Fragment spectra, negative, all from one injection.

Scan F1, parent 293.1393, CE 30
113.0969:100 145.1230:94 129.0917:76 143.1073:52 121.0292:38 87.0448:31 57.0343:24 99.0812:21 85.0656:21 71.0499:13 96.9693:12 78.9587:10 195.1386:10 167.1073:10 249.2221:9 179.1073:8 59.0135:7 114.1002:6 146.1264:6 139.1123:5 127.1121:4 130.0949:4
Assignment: [M-H]- of C16H22O5; a weak lead is Mono(2-ethyl-5-hydroxyhexyl)phthalate, CCC(CCC(C)O)COC(=O)c1ccccc1C(=O)O or something close to it. Likely class: Benzene and substituted derivatives. (p = 0.64).
Assigned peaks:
- 57.0343 = C3H5O-
- 59.0135 = C2H3O2-
- 71.0499 = C4H7O-
- 85.0656 = C5H9O-
- 87.0448 = C4H7O2-
- 99.0812 = C6H11O-
- 113.0969 = C7H13O-
- 121.0292 = C7H5O2-
- 127.1121 = C8H15O-
- 129.0917 = C7H13O2-
- 139.1123 = C9H15O-
- 143.1073 = C8H15O2-
- 145.1230 = C8H17O2-
- 167.1073 = C10H15O2-
- 179.1073 = C11H15O2-
- 195.1386 = C12H19O2-
Possible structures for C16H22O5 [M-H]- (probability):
- Mono(2-ethyl-5-hydroxyhexyl)phthalate, CCC(CCC(C)O)COC(=O)c1ccccc1C(=O)O (34%)
- 2-(2-ethyl-4-hydroxyhexoxy)carbonylbenzoic acid, CCC(O)CC(CC)COC(=O)c1ccccc1C(=O)O (3%)
- not listed (63%)

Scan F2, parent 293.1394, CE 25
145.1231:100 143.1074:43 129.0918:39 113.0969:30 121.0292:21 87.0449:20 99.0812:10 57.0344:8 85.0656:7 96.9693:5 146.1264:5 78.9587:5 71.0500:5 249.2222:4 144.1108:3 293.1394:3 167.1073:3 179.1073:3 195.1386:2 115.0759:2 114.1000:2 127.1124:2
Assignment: [M-H]- of C16H22O5; a weak lead is Mono(2-ethyl-5-hydroxyhexyl)phthalate, CCC(CCC(C)O)COC(=O)c1ccccc1C(=O)O or something close to it. Likely class: Benzene and substituted derivatives. (p = 0.66).
Assigned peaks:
- 57.0344 = C3H5O-
- 71.0500 = C4H7O-
- 85.0656 = C5H9O-
- 87.0449 = C4H7O2-
- 99.0812 = C6H11O-
- 113.0969 = C7H13O-
- 121.0292 = C7H5O2-
- 129.0918 = C7H13O2-
- 143.1074 = C8H15O2-
- 145.1231 = C8H17O2-
- 293.1394 = C16H21O5- precursor
Possible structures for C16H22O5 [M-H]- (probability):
- Mono(2-ethyl-5-hydroxyhexyl)phthalate, CCC(CCC(C)O)COC(=O)c1ccccc1C(=O)O (35%)
- 2-(2-ethyl-4-hydroxyhexoxy)carbonylbenzoic acid, CCC(O)CC(CC)COC(=O)c1ccccc1C(=O)O (3%)
- not listed (62%)

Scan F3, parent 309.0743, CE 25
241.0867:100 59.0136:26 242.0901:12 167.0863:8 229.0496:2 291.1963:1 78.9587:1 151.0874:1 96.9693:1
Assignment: Tentatively 2-benzhydryloxyacetic acid, O=C(O)COC(c1ccccc1)c1ccccc1 (C15H14O3, [M-H+HCOONa]-). Likely class: Benzene and substituted derivatives. Another ion of the same compound would help confirm this. (p = 0.70).
Assigned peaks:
- 59.0136 = C2H3O2-
- 167.0863 = C13H11-
- 241.0867 = C15H13O3-

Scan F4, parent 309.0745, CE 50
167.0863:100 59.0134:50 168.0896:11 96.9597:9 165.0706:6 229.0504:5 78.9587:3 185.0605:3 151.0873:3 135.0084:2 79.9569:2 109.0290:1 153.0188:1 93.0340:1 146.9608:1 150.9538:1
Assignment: Likely 2-benzhydryloxyacetic acid, O=C(O)COC(c1ccccc1)c1ccccc1 (C15H14O3, [M-H+HCOONa]-). Another ion of the same compound would help confirm this. (p = 0.73).
Assigned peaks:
- 59.0134 = C2H3O2- acetate or sugar cross-ring ion
- 165.0706 = C13H9- (*C(c1ccccc1)c1ccccc1)
- 167.0863 = C13H11- (*C(c1ccccc1)c1ccccc1)
- 229.0504 = C13H9O4-

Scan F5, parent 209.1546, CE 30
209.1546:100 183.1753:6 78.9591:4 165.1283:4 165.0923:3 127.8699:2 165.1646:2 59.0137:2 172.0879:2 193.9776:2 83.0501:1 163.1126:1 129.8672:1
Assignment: Ion formula probably C13H21O2-.

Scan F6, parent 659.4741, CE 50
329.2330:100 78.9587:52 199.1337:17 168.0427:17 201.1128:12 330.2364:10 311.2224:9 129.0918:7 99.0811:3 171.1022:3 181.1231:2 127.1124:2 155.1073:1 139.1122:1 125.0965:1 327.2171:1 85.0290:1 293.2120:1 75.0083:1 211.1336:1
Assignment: Ion formula probably C36H67O10-. (p = 0.68).
Assigned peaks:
- 129.0918 = C7H13O2-
- 168.0427 = C8H8O4-•
- 199.1337 = C11H19O3-
- 201.1128 = C10H17O4-
- 311.2224 = C18H31O4-
- 329.2330 = C18H33O5-

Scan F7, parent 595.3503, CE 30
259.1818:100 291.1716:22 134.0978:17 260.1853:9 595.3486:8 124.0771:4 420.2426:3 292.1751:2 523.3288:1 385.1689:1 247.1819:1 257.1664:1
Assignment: Likely Stercobilinogen, CCC1C(=O)NC(Cc2[nH]c(Cc3[nH]c(CC4NC(=O)C(C)C4CC)c(C)c3CCC(=O)O)c(CCC(=O)O)c2C)C1C (C33H48N4O6, [M-H]-). Likely class: Tetrapyrroles and derivatives. (p = 0.73).
Assigned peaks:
- 124.0771 = C7H10NO-
- 134.0978 = C9H12N-
- 259.1818 = C16H23N2O-
- 291.1716 = C16H23N2O3-
- 595.3486 = C33H47N4O6- precursor
Possible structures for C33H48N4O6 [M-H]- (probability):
- Stercobilinogen, CCC1C(=O)NC(Cc2[nH]c(Cc3[nH]c(CC4NC(=O)C(C)C4CC)c(C)c3CCC(=O)O)c(CCC(=O)O)c2C)C1C (73%)
- not listed (27%)

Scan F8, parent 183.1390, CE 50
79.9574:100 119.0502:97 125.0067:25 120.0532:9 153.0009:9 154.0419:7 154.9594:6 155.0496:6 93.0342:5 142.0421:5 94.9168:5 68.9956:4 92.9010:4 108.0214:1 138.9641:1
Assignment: C11H19O2-; most likely C11H20O2 as [M-H]-. No structure assigned. Much of the strong signal is not assigned to this ion.

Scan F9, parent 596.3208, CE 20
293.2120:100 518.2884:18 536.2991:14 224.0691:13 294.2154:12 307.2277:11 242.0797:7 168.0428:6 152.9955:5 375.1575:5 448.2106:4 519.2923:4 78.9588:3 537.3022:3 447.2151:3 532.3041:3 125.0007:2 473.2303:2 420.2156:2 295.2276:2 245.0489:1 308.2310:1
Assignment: A weak lead: LPC 18:2;O2, C26H50NO9P, [M+HCOO]-. (p = 0.75).
Assigned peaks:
- 152.9955 = C3H6O5P-
- 168.0428 = C4H11NO4P-
- 224.0691 = C7H15NO5P-
- 242.0797 = C7H17NO6P-
- 293.2120 = C18H29O3-
- 307.2277 = C19H31O3-
- 375.1575 = C17H28O7P-
- 448.2106 = C20H35NO8P-
- 518.2884 = C25H45NO8P-
- 536.2991 = C25H47NO9P-

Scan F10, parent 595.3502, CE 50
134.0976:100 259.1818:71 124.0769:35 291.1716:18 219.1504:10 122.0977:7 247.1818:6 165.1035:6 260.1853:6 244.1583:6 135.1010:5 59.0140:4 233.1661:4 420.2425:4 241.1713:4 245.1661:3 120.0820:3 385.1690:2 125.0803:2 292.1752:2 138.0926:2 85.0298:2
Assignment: Likely Stercobilinogen, CCC1C(=O)NC(Cc2[nH]c(Cc3[nH]c(CC4NC(=O)C(C)C4CC)c(C)c3CCC(=O)O)c(CCC(=O)O)c2C)C1C (C33H48N4O6, [M-H]-). Likely class: Tetrapyrroles and derivatives. (p = 0.71).
Assigned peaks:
- 59.0140 = C2H3O2- acetate or sugar cross-ring ion
- 122.0977 = C8H12N-
- 124.0769 = C7H10NO-
- 134.0976 = C9H12N-
- 165.1035 = C9H13N2O-
- 219.1504 = C13H19N2O-
- 233.1661 = C14H21N2O-
- 247.1818 = C15H23N2O-
- 259.1818 = C16H23N2O-
- 291.1716 = C16H23N2O3-
Possible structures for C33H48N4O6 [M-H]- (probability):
- Stercobilinogen, CCC1C(=O)NC(Cc2[nH]c(Cc3[nH]c(CC4NC(=O)C(C)C4CC)c(C)c3CCC(=O)O)c(CCC(=O)O)c2C)C1C (71%)
- not listed (29%)

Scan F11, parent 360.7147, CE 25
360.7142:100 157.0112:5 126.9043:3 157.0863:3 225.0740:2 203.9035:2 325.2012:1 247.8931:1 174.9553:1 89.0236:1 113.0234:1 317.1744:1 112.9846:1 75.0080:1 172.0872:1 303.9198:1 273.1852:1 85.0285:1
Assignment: Fragments with one fitting formula: 75.0080 C2H3O3-. No formula scored well. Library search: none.

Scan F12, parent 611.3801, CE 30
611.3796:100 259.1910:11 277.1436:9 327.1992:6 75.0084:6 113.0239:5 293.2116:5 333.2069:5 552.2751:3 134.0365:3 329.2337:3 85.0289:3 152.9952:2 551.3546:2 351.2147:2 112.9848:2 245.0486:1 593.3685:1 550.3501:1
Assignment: Ion formula probably C33H55O10-. (p = 0.76).
Assigned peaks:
- 75.0084 = C2H3O3-
- 85.0289 = C4H5O2-
- 113.0239 = C5H5O3-
- 134.0365 = C8H6O2-•
- 259.1910 = C14H27O4-
- 277.1436 = C16H21O4-
- 293.2116 = C18H29O3-
- 329.2337 = C18H33O5-
- 333.2069 = C20H29O4-
- 593.3685 = C33H53O9-
- 611.3796 = C33H55O10- precursor
Possible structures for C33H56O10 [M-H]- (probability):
- cholestane-3,7,12,25-tetrol-3-glucuronide, CC(CCCC(C)(C)O)C1CCC2C3C(O)CC4CC(OC5OC(C(=O)O)C(O)C(O)C5O)CCC4(C)C3CC(O)C12C (30%)
- not listed (70%)

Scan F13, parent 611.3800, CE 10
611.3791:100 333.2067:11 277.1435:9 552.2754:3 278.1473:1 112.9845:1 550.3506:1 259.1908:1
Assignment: C33H55O10-; most likely C33H56O10 as [M-H]-. No structure assigned. Likely class: Steroids and steroid derivatives. A better scan would help confirm this. (p = 0.83).
Assigned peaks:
- 259.1908 = C14H27O4-
- 277.1435 = C16H21O4-
- 333.2067 = C20H29O4-
- 611.3791 = C33H55O10- precursor
Possible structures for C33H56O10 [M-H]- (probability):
- cholestane-3,7,12,25-tetrol-3-glucuronide, CC(CCCC(C)(C)O)C1CCC2C3C(O)CC4CC(OC5OC(C(=O)O)C(O)C(O)C5O)CCC4(C)C3CC(O)C12C (23%)
- not listed (77%)

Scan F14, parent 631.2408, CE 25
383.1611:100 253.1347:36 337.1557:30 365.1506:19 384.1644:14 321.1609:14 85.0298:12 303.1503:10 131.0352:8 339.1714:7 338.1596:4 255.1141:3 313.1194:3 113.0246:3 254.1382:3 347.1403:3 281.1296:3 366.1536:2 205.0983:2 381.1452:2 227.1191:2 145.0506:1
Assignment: Fragments with one fitting formula: 85.0298 C4H5O2-. Tentative formulas, best first: C33H35N4O9- (100% of fragment height). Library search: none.

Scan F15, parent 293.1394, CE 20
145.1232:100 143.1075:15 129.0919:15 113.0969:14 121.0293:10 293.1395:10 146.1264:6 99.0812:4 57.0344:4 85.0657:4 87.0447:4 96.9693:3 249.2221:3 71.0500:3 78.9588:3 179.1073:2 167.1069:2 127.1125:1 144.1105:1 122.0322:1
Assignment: [M-H]- of C16H22O5; a weak lead is Mono(2-ethyl-5-hydroxyhexyl)phthalate, CCC(CCC(C)O)COC(=O)c1ccccc1C(=O)O or something close to it. Likely class: Benzene and substituted derivatives. (p = 0.67).
Assigned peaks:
- 57.0344 = C3H5O-
- 85.0657 = C5H9O-
- 99.0812 = C6H11O-
- 113.0969 = C7H13O-
- 121.0293 = C7H5O2-
- 129.0919 = C7H13O2-
- 143.1075 = C8H15O2-
- 145.1232 = C8H17O2-
- 293.1395 = C16H21O5- precursor
Possible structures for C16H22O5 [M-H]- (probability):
- Mono(2-ethyl-5-hydroxyhexyl)phthalate, CCC(CCC(C)O)COC(=O)c1ccccc1C(=O)O (36%)
- 2-(2-ethyl-4-hydroxyhexoxy)carbonylbenzoic acid, CCC(O)CC(CC)COC(=O)c1ccccc1C(=O)O (3%)
- not listed (61%)

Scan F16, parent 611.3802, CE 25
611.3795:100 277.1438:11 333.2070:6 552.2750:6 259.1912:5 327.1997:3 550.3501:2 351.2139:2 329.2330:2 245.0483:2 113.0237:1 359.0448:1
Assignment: C33H55O10-; most likely C33H56O10 as [M-H]-. No structure assigned. Likely class: Steroids and steroid derivatives. A better scan would help confirm this. (p = 0.83).
Assigned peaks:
- 113.0237 = C5H5O3-
- 259.1912 = C14H27O4-
- 277.1438 = C16H21O4-
- 329.2330 = C18H33O5-
- 333.2070 = C20H29O4-
- 550.3501 = C31H50O8-•
- 611.3795 = C33H55O10- precursor
Possible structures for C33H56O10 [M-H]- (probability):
- cholestane-3,7,12,25-tetrol-3-glucuronide, CC(CCCC(C)(C)O)C1CCC2C3C(O)CC4CC(OC5OC(C(=O)O)C(O)C(O)C5O)CCC4(C)C3CC(O)C12C (23%)
- not listed (77%)

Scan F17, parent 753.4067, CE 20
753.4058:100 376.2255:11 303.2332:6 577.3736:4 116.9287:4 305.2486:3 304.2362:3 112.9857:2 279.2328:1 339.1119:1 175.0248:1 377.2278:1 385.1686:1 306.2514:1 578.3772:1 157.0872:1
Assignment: Ion formula probably C39H61O14-. (p = 0.71).
Assigned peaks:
- 157.0872 = C8H13O3-
- 175.0248 = C6H7O6-
- 279.2328 = C18H31O2-
- 303.2332 = C20H31O2-
- 305.2486 = C20H33O2-
- 376.2255 = C22H32O5-•
- 577.3736 = C33H53O8-
- 753.4058 = C39H61O14- precursor

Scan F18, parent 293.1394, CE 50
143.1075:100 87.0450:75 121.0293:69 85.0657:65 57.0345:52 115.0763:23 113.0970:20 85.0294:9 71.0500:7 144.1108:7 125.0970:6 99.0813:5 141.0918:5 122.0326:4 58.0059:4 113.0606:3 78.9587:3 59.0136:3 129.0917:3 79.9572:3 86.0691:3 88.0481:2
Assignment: [M-H]- of C16H22O5; a weak lead is Mono(2-ethyl-5-hydroxyhexyl)phthalate, CCC(CCC(C)O)COC(=O)c1ccccc1C(=O)O or something close to it. Likely class: Benzene and substituted derivatives. (p = 0.61).
Assigned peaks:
- 57.0345 = C3H5O-
- 71.0500 = C4H7O-
- 85.0294 = C4H5O2-
- 85.0657 = C5H9O-
- 87.0450 = C4H7O2-
- 99.0813 = C6H11O-
- 113.0970 = C7H13O-
- 115.0763 = C6H11O2-
- 121.0293 = C7H5O2-
- 125.0970 = C8H13O-
- 141.0918 = C8H13O2-
- 143.1075 = C8H15O2-
Possible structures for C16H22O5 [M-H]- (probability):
- Mono(2-ethyl-5-hydroxyhexyl)phthalate, CCC(CCC(C)O)COC(=O)c1ccccc1C(=O)O (8%)
- 2-(2-ethyl-4-hydroxyhexoxy)carbonylbenzoic acid, CCC(O)CC(CC)COC(=O)c1ccccc1C(=O)O (6%)
- not listed (86%)

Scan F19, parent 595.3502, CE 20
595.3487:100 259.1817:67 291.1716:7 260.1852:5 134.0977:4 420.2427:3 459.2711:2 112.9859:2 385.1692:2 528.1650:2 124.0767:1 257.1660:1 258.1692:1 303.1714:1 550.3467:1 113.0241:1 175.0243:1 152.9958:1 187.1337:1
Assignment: Likely Stercobilinogen, CCC1C(=O)NC(Cc2[nH]c(Cc3[nH]c(CC4NC(=O)C(C)C4CC)c(C)c3CCC(=O)O)c(CCC(=O)O)c2C)C1C (C33H48N4O6, [M-H]-). Likely class: Tetrapyrroles and derivatives. (p = 0.70).
Assigned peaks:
- 134.0977 = C9H12N-
- 259.1817 = C16H23N2O-
- 291.1716 = C16H23N2O3-
- 595.3487 = C33H47N4O6- precursor
Possible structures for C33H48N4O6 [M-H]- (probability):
- Stercobilinogen, CCC1C(=O)NC(Cc2[nH]c(Cc3[nH]c(CC4NC(=O)C(C)C4CC)c(C)c3CCC(=O)O)c(CCC(=O)O)c2C)C1C (70%)
- not listed (30%)

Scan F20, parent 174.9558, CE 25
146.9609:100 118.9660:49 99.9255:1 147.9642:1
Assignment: Probably not a sample metabolite as such: calcium adduct ion, CaC3H3O6-. (p = 0.89).

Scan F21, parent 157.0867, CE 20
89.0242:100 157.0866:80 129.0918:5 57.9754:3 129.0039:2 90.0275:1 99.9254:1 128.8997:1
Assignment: C8H13O3-; most likely C8H14O3 as [M-H]-. No structure assigned. (p = 0.86).
Assigned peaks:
- 89.0242 = C3H5O3-
- 129.0918 = C7H13O2-
- 157.0866 = C8H13O3- precursor
Possible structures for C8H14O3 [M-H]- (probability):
- pent-1-enyl 2-hydroxypropanoate, CCCC=COC(=O)C(C)O (5%)
- 3-methylbut-3-enyl 2-hydroxypropanoate, C=C(C)CCOC(=O)C(C)O (4%)
- 2-(3-methylbut-3-enoxy)propanoic acid, C=C(C)CCOC(C)C(=O)O (4%)
- not listed (87%)

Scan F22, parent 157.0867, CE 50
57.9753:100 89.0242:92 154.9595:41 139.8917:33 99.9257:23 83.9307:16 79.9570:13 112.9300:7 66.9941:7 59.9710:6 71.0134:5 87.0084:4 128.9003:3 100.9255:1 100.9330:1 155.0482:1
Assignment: Ion formula probably C8H13O3-. A better scan would help confirm this. Much of the strong signal is not assigned to this ion.

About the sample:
Study organism: Homo sapiens
Study: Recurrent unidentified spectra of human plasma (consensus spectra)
